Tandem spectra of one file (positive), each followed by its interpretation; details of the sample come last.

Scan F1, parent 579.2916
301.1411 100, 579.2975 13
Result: Ion formula C32H44NaO8+; adduct and structure open. A better scan would help confirm this. Elutes at 645 s.

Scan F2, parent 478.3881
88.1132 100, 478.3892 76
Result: Ion formula probably C29H52NO4+. Class: Steroids and steroid derivatives. Elutes at 542 s.
Peak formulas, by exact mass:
  88.1132 = C5H14N+
  478.3892 = precursor

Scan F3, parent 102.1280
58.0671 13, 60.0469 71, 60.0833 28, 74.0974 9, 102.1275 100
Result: C6H16N+; most likely C6H15N as [M+H]+. No structure assigned. Elutes at 680 s.

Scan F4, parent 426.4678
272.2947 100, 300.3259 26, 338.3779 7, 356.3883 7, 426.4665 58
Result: C28H60NO+; most likely C28H59NO as [M+H]+. No structure assigned. Elutes at 575 s.
Peak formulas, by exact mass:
  272.2947 = C17H38NO+ (C11H22 lost)
  300.3259 = C19H42NO+ (C9H18 lost)
  338.3779 = C23H48N+ (C5H12O lost)
  356.3883 = C23H50NO+ (C5H10 lost)
  426.4665 = precursor

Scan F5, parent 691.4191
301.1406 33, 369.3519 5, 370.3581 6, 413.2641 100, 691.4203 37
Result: Ion formula probably C40H60NaO8+. Elutes at 645 s.
Peak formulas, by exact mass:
  301.1406 = C16H22NaO4+
  369.3519 = C27H45+
  413.2641 = C24H38NaO4+
  691.4203 = precursor

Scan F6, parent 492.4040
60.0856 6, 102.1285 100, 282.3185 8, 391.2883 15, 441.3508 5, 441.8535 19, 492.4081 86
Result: Ion formula probably C30H54NO4+. A better scan would help confirm this. Elutes at 527 s.

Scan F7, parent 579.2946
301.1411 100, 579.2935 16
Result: Ion formula C32H44NaO8+; adduct and structure open. A better scan would help confirm this. Elutes at 548 s.

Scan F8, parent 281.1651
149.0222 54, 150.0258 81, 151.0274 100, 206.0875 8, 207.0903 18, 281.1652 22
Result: Ion formula probably C16H23O4+. What was isolated is the M+2 isotope of that ion. Elutes at 688 s.

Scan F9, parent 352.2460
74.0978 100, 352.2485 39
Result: Ion formula probably C20H34NO4+. A better scan would help confirm this. Elutes at 685 s.

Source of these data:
Sample origin: Mus musculus
Run details: time: 24 weeks of age; strain: C57BL/6; treatment: high-fat diet; material: dorsal root ganglia
Data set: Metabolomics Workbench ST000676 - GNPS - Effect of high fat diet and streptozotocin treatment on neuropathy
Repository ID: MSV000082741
